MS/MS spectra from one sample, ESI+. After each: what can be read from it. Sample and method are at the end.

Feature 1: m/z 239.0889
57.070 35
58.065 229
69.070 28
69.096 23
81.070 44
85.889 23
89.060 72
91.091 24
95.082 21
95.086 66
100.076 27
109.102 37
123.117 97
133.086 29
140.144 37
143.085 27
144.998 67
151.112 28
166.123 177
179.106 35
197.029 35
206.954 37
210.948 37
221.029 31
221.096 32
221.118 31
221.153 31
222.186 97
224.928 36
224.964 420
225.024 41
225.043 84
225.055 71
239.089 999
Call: Composition C10H16NaO5+; not identified further. Another ion of the same compound would help confirm this. Observed at 9.4 min.

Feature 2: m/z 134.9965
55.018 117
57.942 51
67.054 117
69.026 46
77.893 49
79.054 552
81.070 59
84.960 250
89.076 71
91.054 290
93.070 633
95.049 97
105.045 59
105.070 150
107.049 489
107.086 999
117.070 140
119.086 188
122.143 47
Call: Low-mass fragments fit 55.018 C3H3O+. Formula: undetermined. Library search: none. Observed at 10.1 min.

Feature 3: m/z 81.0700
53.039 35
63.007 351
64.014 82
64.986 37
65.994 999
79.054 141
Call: Composition C6H9+; not identified further. Possibly formed in the source. Observed at 10.1 min.

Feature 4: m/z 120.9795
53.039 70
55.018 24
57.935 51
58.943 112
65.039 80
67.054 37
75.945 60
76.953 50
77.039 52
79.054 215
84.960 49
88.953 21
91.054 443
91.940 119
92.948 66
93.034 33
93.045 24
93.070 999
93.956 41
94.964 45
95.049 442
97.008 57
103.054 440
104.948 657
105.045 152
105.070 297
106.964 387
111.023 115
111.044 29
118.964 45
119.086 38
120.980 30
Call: Likely nickel adduct ion: NiC2H7O2+. Estimated probability 0.88. Observed at 9.8 min.

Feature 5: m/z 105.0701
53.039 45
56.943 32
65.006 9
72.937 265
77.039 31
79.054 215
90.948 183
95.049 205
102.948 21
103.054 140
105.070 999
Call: Ion formula probably C8H9+. This scan alone may not settle the call. Observed at 9.1 min.

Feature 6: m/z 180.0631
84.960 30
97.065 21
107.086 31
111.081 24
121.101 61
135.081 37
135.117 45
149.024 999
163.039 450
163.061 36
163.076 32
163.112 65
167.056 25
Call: Ion formula probably C7H11NNaO3+. Another ion of the same compound would help confirm this. Much of the strong signal is not assigned to this ion. Observed at 9.6 min.

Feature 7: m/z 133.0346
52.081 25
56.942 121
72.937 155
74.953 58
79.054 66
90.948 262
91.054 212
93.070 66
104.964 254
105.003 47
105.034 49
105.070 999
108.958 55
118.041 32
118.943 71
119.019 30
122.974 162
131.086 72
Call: Formula: undetermined. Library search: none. Observed at 10.1 min.

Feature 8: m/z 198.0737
57.070 140 C4H9+
67.055 141 C5H7+
83.086 117 C6H11+
85.065 999 C5H9O+
97.102 74
112.113 183
124.121 66
126.092 150
129.070 87
136.022 226
136.121 94
136.126 75
140.073 300
151.009 130
163.148 100
179.994 283
180.064 172 C7H11NNaO3+
180.111 137
198.076 151 C7H13NNaO4+ precursor
Call: Ion formula probably C7H13NNaO4+. Estimated probability 0.59. Observed at 9.3 min.

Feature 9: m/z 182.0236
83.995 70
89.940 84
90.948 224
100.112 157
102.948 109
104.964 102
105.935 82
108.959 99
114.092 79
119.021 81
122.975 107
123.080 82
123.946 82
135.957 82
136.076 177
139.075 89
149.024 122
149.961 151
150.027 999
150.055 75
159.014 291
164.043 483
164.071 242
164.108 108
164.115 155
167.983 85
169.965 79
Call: Likely iron adduct ion: FeC4H14O4+. This scan alone may not settle the call. Estimated probability 0.88. Observed at 9.9 min.

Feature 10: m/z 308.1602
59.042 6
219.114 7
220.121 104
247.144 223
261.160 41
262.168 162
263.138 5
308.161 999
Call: Ranked ion formulas (unconfirmed): C15H22N3O4+ (91% of fragment height). The first would be C15H21N3O4 as [M+H]+. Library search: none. Observed at 9.9 min.

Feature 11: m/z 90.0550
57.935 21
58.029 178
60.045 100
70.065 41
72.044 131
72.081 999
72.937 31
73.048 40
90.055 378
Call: C3H8NO2+; most likely C3H7NO2 as [M+H]+. No structure assigned. Observed at 9.1 min.

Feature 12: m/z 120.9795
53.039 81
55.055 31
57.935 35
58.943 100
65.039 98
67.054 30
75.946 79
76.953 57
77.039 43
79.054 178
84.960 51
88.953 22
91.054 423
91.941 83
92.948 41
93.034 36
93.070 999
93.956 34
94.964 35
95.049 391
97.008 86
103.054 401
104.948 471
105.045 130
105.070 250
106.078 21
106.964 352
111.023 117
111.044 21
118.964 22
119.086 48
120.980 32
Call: Likely nickel adduct ion: NiC2H7O2+. Estimated probability 0.88. Observed at 9.4 min.

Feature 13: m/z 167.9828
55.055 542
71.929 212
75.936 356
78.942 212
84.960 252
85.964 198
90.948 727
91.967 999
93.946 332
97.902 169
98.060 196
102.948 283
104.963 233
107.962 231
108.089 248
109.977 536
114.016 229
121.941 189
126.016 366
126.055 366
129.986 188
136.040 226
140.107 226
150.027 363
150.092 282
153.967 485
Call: Neutral losses: C2H6O to 121.941, C2H4O2 to 107.962. Formula: undetermined. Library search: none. Observed at 9.8 min.

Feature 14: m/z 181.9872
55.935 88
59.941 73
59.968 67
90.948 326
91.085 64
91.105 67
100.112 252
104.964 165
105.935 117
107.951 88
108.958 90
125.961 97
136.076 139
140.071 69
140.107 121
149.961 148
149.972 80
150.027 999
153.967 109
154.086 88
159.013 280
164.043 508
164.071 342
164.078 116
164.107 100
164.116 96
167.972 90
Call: Reads as inorganic or metal-containing ion. Estimated probability 0.80. Observed at 9.8 min.

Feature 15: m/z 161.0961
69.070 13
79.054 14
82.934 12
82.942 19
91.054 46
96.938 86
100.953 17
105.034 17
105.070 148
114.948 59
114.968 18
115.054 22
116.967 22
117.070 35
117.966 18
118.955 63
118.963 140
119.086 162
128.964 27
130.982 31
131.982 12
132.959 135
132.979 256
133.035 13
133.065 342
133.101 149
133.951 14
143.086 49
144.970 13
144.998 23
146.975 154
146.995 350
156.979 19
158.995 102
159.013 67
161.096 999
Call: Ion formula probably C11H13O+. Observed at 8.4 min.

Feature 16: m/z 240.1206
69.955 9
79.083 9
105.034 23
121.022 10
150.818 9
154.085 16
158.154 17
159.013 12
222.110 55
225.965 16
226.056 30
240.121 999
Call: Ion formula probably C10H19NNaO4+. Observed at 8.1 min.

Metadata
Mass spectrometer: Q Exactive HF
Method: LC-HRMS Q Exactive HF, positive mode
Extract: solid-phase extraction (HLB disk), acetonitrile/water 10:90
Material: river surface water
Setting: river, Luxembourg monitoring
Project: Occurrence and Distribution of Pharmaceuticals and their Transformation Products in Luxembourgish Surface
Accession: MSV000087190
